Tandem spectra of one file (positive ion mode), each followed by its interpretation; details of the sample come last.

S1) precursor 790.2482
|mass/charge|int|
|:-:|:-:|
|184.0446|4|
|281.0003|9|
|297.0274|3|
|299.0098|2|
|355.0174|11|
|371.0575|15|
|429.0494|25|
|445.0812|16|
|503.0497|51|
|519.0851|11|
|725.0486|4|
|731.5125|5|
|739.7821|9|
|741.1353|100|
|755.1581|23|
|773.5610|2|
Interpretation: Likely siloxane background ion. This scan alone may not settle the call. Estimated probability 0.93. RT = 17.3 min

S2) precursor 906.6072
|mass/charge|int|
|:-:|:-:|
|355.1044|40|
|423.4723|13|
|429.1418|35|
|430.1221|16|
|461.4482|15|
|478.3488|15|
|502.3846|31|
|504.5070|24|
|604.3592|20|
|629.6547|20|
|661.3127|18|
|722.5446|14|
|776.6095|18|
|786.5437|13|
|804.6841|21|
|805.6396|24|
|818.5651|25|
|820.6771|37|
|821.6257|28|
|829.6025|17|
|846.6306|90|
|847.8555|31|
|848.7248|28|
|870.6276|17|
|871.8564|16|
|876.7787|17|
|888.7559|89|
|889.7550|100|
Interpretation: Tentative composition C47H89NO13P+. This ion alone may not settle the call. RT = 17.9 min

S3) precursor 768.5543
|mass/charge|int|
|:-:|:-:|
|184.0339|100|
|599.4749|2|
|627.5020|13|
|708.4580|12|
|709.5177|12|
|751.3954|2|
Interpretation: Tentative composition C43H79NO8P+. This scan alone may not settle the call. RT = 17.9 min

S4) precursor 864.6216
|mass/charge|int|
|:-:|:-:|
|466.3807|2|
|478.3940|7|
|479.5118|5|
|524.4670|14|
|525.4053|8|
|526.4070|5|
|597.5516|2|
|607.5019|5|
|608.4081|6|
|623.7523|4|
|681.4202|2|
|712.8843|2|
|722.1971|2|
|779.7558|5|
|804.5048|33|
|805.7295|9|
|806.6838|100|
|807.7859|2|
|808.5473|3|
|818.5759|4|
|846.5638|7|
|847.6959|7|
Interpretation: Tentative composition C46H90NO11S+. This scan alone may not settle the call. Some main peaks are unassigned, so the spectrum may be mixed. RT = 17.5 min

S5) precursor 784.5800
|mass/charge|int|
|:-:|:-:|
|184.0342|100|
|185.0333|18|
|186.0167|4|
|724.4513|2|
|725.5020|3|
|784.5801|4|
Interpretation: Tentative composition C44H83NO8P+. This scan alone may not settle the call. RT = 18.0 min

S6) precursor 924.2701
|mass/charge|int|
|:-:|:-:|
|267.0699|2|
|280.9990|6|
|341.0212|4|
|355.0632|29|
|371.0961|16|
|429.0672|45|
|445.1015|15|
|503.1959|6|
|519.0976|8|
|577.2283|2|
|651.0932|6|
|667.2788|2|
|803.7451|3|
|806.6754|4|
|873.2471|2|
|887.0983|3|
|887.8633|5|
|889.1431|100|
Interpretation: Likely siloxane background ion. This scan alone may not settle the call. Estimated probability 0.93. RT = 17.6 min

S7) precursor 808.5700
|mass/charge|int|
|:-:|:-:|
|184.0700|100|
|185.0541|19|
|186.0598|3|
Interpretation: Tentative composition C42H83NO11P+. This scan alone may not settle the call. RT = 17.5 min

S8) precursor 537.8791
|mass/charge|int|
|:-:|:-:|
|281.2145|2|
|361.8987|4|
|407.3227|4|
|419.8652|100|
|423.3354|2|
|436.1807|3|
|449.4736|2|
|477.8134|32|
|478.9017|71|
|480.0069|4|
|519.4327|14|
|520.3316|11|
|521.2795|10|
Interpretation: Likely inorganic or metal-containing ion. Estimated probability 0.80. RT = 17.8 min

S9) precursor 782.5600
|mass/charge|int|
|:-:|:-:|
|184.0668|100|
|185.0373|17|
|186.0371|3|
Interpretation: Tentative composition C44H79NO8P+. The selected precursor is its M+2 isotope peak. RT = 16.9 min

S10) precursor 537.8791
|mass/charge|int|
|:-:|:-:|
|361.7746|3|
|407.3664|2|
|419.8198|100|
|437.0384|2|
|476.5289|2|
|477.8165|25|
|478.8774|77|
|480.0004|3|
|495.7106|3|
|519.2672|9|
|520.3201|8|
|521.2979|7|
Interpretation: Likely inorganic or metal-containing ion. Estimated probability 0.65. RT = 16.9 min

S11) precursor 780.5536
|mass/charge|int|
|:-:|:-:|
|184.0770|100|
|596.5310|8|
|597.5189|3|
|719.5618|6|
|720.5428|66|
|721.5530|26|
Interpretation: Tentative composition C44H79NO8P+. RT = 17.3 min

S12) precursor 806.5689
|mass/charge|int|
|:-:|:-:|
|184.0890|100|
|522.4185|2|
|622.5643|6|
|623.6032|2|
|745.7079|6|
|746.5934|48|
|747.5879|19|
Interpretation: Tentative composition C46H81NO8P+. This scan alone may not settle the call. Estimated probability 0.71. RT = 17.9 min

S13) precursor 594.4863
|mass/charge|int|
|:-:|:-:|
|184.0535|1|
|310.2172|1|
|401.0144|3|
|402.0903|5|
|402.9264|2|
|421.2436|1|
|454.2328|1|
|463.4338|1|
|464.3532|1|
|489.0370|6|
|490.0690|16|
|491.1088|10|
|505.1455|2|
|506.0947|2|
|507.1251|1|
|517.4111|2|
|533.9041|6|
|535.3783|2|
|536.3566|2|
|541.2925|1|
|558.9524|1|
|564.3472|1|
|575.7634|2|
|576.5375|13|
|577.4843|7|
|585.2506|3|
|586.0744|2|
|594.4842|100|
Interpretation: Ion formula C32H69NO6P+; adduct and structure open. This scan alone may not settle the call. RT = 17.4 min

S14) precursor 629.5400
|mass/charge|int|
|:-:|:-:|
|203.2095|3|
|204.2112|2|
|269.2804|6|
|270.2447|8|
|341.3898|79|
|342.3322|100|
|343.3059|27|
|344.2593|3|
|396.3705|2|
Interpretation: Tentative composition C41H71O4+. The selected precursor is its M+2 isotope peak. RT = 17.1 min

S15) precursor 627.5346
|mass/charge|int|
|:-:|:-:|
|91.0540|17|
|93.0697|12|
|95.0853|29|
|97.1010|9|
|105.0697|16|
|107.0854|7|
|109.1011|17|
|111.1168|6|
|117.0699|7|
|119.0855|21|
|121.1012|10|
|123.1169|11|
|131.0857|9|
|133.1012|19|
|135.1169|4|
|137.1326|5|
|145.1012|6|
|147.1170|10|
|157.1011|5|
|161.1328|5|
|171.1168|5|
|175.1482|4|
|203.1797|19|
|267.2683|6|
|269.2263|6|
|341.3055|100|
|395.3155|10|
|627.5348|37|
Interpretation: Tentative composition C41H71O4+. RT = 17.1 min.
Fragment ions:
- 627.5348 = C41H71O4+ precursor
- 395.3155 = C24H43O4+
- 341.3055 = C21H41O3+
- 269.2263 = C20H29+
- 267.2683 = C18H35O+
- 203.1797 = C15H23+
- 175.1482 = C13H19+
- 171.1168 = C13H15+
- 161.1328 = C12H17+
- 157.1011 = C12H13+
- 147.1170 = C11H15+
- 145.1012 = C11H13+
- 137.1326 = C10H17+
- 135.1169 = C10H15+
- 133.1012 = C10H13+
- 131.0857 = C10H11+
- 123.1169 = C9H15+
- 121.1012 = C9H13+
- 119.0855 = C9H11+
- 117.0699 = C9H9+
- 111.1168 = C8H15+
- 109.1011 = C8H13+
- 107.0854 = C8H11+
- 105.0697 = C8H9+
- 97.1010 = C7H13+
- 95.0853 = C7H11+
- 93.0697 = C7H9+
- 91.0540 = C7H7+

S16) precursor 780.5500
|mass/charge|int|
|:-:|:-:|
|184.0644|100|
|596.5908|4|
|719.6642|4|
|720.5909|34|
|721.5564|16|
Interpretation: Tentative composition C44H79NO8P+. Class: Glycerophospholipids. Estimated probability 0.87. RT = 17.8 min.
Fragment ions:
- 721.5564 = C43H78O6P+ loss of CHNO2

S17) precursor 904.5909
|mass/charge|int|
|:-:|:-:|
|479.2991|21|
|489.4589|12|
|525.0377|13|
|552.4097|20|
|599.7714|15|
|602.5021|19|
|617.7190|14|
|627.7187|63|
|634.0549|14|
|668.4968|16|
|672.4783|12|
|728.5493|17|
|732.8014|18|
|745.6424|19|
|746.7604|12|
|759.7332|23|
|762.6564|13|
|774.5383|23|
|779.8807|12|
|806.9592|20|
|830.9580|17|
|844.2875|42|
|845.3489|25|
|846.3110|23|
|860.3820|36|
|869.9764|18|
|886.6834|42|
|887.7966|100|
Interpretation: Tentative composition C47H87NO13P+. Some main peaks are unassigned, so the spectrum may be mixed. RT = 17.2 min

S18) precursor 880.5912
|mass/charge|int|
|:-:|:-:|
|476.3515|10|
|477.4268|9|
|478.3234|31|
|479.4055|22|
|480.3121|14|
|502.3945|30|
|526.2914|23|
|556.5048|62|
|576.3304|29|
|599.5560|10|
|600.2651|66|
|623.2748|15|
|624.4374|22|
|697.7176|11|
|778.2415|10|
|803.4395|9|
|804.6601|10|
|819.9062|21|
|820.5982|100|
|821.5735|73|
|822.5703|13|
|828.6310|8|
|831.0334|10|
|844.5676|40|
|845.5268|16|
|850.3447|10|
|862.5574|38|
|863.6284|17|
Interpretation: Tentative composition C45H87NO13P+. This scan alone may not settle the call. Estimated probability 0.75. RT = 17.4 min.
Fragment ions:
- 862.5574 = C45H83O13P+•
- 844.5676 = C45H83NO11P+ loss of 2 H2O
- 599.5560 = C44H71+
- 576.3304 = C28H51NO9P+
- 480.3121 = C30H42NO4+

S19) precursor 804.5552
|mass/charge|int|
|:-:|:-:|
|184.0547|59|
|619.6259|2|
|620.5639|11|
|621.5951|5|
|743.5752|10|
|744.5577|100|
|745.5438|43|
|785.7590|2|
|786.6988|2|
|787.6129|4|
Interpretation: Tentative composition C46H79NO8P+. This scan alone may not settle the call. RT = 16.9 min

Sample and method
Sample origin: Homo sapiens
Instrument: LTQ Velos ETD
Sample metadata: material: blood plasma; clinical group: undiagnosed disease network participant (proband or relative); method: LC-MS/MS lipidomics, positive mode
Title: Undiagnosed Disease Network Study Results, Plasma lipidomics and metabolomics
